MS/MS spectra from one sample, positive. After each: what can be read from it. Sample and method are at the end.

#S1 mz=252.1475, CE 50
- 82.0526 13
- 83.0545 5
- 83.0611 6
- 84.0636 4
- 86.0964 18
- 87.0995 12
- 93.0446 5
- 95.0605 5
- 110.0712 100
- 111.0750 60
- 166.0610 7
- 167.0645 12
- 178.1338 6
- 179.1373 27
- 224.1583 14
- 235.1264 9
By mass alone: 110.0712 C5H8N3+, 95.0605 C5H7N2+, 93.0446 C5H5N2+, 86.0964 C5H12N+. Commonly read as 110.0712 (histidine immonium), 86.0964 (leucine or isoleucine immonium), though other structures fit. No confident formula. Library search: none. The spectrum may be mixed. Retention time: 2.0 min.

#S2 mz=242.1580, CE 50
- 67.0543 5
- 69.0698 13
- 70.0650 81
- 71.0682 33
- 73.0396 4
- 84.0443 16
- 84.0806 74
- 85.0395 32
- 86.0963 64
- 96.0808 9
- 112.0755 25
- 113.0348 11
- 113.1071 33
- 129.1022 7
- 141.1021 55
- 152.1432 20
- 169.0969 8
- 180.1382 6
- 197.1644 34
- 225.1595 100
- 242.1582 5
The ion is C12H21N2O3+. The selected precursor is its M+1 isotope peak. The spectrum may be mixed. Retention time: 2.0 min.

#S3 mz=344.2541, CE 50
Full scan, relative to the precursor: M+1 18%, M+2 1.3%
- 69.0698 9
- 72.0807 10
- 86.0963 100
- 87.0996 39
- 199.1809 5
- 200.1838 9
[M+H]+ of C17H33N3O4; a weak lead is Leu-Ile-Val, CCC(C)C(NC(=O)C(N)CC(C)C)C(=O)NC(C(=O)O)C(C)C or something close to it. Retention time: 2.0 min.
Ranked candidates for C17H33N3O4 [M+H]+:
Ile-Ile-Val, CCC(C)C(N)C(=O)NC(C(=O)NC(C(=O)O)C(C)C)C(C)CC (0.08)
Leu-Ile-Val, CCC(C)C(NC(=O)C(N)CC(C)C)C(=O)NC(C(=O)O)C(C)C (0.07)
Ile-Leu-Val, CCC(C)C(N)C(=O)NC(CC(C)C)C(=O)NC(C(=O)O)C(C)C (0.06)
Leu-Leu-Val, CC(C)CC(N)C(=O)NC(CC(C)C)C(=O)NC(C(=O)O)C(C)C (0.04)
not listed (0.75)
Peaks:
199.1809 = C11H23N2O+
86.0963 = C5H12N+
72.0807 = C4H10N+
69.0698 = C5H9+

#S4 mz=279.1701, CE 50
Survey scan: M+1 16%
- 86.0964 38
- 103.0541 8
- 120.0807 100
[M+H]+ of C15H22N2O3; a weak lead is H-Phe-Leu-OH, CC(C)CC(NC(=O)C(N)Cc1ccccc1)C(=O)O or something close to it. Class: Carboxylic acids and derivatives. Retention time: 2.0 min.
Peaks:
120.0807 = C8H10N+
103.0541 = C8H7+
86.0964 = C5H12N+

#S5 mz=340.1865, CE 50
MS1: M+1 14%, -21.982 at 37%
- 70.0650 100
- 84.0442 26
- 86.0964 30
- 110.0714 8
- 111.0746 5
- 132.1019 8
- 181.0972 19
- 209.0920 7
[M+H]+ of C16H25N3O5; a weak lead is CCC(C)C(NC(=O)C1CCC(=O)N1)C(=O)N1CCCC1C(=O)O or something close to it. Retention time: 2.1 min.
Ranked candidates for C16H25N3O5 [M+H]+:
CCC(C)C(NC(=O)C1CCC(=O)N1)C(=O)N1CCCC1C(=O)O (0.06)
CC(C)CC(NC(=O)C1CCCN1C(=O)C1CCC(=O)N1)C(=O)O (in silico) (0.03)
CCC(C)C(NC(=O)C1CCCN1C(=O)C1CCC(=O)N1)C(=O)O (in silico) (0.03)
not listed (0.88)
Peaks:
209.0920 = C10H13N2O3+
181.0972 = C9H13N2O2+
132.1019 = C6H14NO2+
110.0714 = C5H8N3+
86.0964 = C5H12N+
84.0442 = C4H6NO+
70.0650 = C4H8N+

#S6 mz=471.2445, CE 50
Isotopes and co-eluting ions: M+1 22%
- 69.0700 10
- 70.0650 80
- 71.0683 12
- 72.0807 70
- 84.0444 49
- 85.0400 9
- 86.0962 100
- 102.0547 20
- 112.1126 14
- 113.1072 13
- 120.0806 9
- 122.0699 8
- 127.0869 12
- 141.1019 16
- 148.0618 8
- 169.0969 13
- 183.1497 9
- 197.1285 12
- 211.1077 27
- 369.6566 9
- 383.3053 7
Ion C21H35N4O8+, likely [M+H]+ of C21H34N4O8; structure open. Retention time: 2.1 min.
Ranked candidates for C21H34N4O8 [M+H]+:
CCC(C)C(NC(=O)C1CCC(=O)N1)C(=O)NC(C(=O)NC(CCC(=O)O)C(=O)O)C(C)C (in silico) (0.15)
CC(C)CC(NC(=O)C1CCC(=O)N1)C(=O)NC(C(=O)NC(CCC(=O)O)C(=O)O)C(C)C (in silico) (0.03)
not listed (0.82)
Peaks:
211.1077 = C10H15N2O3+
197.1285 = C10H17N2O2+
183.1497 = C10H19N2O+
169.0969 = C8H13N2O2+
141.1019 = C7H13N2O+
127.0869 = C6H11N2O+
120.0806 = C8H10N+
113.1072 = C6H13N2+
112.1126 = C7H14N+
102.0547 = C4H8NO2+
86.0962 = C5H12N+
85.0400 = C3H5N2O+
84.0444 = C4H6NO+
72.0807 = C4H10N+
70.0650 = C4H8N+
69.0700 = C5H9+

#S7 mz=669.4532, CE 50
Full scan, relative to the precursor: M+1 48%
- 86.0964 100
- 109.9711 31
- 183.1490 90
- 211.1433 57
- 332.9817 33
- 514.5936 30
Tentative composition C33H61N6O8+. This scan alone may not settle the call. Retention time: 2.1 min.
Peaks:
211.1433 = C11H19N2O2+
183.1490 = C10H19N2O+
86.0964 = C5H12N+

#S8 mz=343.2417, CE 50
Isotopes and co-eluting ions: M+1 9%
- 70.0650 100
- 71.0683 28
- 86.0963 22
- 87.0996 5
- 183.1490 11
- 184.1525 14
[M+H]+ of C17H31N3O4; a weak lead is diprotin A, CCC(C)C(N)C(=O)N1CCCC1C(=O)NC(C(=O)O)C(C)CC or something close to it. Class: Carboxylic acids and derivatives. The selected precursor is its M+1 isotope peak. Retention time: 2.1 min.

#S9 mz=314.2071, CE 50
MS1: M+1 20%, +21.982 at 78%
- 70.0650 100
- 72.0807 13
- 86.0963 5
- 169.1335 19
[M+H]+ of C15H27N3O4; a weak lead is Pro-Val-Val, CC(C)C(NC(=O)C(NC(=O)C1CCCN1)C(C)C)C(=O)O or something close to it. Retention time: 2.1 min.
Ranked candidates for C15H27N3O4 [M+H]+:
Pro-Val-Val, CC(C)C(NC(=O)C(NC(=O)C1CCCN1)C(C)C)C(=O)O (0.67)
not listed (0.33)
Peaks:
169.1335 = C9H17N2O+
86.0963 = C5H12N+
72.0807 = C4H10N+
70.0650 = C4H8N+

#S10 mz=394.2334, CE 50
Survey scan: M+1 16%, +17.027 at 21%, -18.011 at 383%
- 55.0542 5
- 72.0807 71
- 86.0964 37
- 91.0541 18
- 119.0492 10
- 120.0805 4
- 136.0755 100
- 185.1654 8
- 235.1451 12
[M+H]+ of C20H31N3O5; a weak lead is Tyr-Val-Leu, CC(C)CC(NC(=O)C(NC(=O)C(N)Cc1ccc(O)cc1)C(C)C)C(=O)O or something close to it. Retention time: 2.1 min.
Ranked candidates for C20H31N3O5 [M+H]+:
Tyr-Val-Leu, CC(C)CC(NC(=O)C(NC(=O)C(N)Cc1ccc(O)cc1)C(C)C)C(=O)O (0.25)
Tyr-Val-Ile, CCC(C)C(NC(=O)C(NC(=O)C(N)Cc1ccc(O)cc1)C(C)C)C(=O)O (0.07)
not listed (0.68)
Peaks:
185.1654 = C10H21N2O+
136.0755 = C8H10NO+
120.0805 = C8H10N+
119.0492 = C8H7O+
91.0541 = C7H7+
86.0964 = C5H12N+
72.0807 = C4H10N+
55.0542 = C4H7+

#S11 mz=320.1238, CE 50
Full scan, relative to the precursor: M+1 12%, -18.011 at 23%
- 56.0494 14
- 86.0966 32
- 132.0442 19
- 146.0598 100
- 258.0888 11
Ion C15H18N3O5+, likely [M+H]+ of C15H17N3O5; structure open. This scan alone may not settle the call. Retention time: 2.1 min.
Peaks:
146.0598 = C9H8NO+
132.0442 = C8H6NO+
86.0966 = C5H12N+
56.0494 = C3H6N+

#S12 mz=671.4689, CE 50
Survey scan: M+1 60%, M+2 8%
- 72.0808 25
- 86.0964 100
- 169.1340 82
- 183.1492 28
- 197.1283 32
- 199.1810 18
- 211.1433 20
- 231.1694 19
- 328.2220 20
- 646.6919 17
By mass alone: 86.0964 C5H12N+, 72.0808 C4H10N+. Commonly read as 86.0964 (leucine or isoleucine immonium), though other structures fit. No confident formula. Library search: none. Retention time: 2.1 min.

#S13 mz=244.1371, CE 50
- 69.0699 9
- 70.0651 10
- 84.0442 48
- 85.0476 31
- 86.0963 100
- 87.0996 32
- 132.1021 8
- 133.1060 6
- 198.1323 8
The ion is C11H19N2O4+. The selected precursor is its M+1 isotope peak. Retention time: 2.1 min.

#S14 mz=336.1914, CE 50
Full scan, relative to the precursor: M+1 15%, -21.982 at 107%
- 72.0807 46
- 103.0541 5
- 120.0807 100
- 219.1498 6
Ion C17H26N3O4+, likely [M+H]+ of C17H25N3O4; structure open. Retention time: 2.1 min.
Ranked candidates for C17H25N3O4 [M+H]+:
Phe-Val-Ala, CC(NC(=O)C(NC(=O)C(N)Cc1ccccc1)C(C)C)C(=O)O (0.30)
Val-Phe-Ala, CC(NC(=O)C(Cc1ccccc1)NC(=O)C(N)C(C)C)C(=O)O (0.09)
Val-Ala-Phe, CC(NC(=O)C(N)C(C)C)C(=O)NC(Cc1ccccc1)C(=O)O (0.04)
not listed (0.57)
Peaks:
219.1498 = C13H19N2O+
120.0807 = C8H10N+
103.0541 = C8H7+
72.0807 = C4H10N+

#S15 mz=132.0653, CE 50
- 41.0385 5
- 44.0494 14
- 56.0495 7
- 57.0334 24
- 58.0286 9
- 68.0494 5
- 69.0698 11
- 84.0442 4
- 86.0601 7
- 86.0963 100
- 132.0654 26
The ion is C5H10NO3+. Some main peaks are unassigned, so the spectrum may be mixed. The spectrum may be mixed. Retention time: 2.1 min.

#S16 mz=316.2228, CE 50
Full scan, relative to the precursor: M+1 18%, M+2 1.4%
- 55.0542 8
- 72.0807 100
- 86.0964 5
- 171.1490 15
[M+H]+ of C15H29N3O4; probably CC(C)C(N)C(=O)NC(C(=O)NC(C(=O)O)C(C)C)C(C)C or a near isomer. Class: Polypeptides. Retention time: 2.1 min.
Ranked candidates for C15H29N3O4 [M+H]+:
CC(C)C(N)C(=O)NC(C(=O)NC(C(=O)O)C(C)C)C(C)C (0.77)
not listed (0.23)
Peaks:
171.1490 = C9H19N2O+
86.0964 = C5H12N+
72.0807 = C4H10N+
55.0542 = C4H7+

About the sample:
Organism: Escherichia coli
MS platform: Thermo Orbitrap Exploris 240
Time: 4 h
Strain: clinical isolate
Material: culture supernatant
Dose: 4x MIC
Dataset: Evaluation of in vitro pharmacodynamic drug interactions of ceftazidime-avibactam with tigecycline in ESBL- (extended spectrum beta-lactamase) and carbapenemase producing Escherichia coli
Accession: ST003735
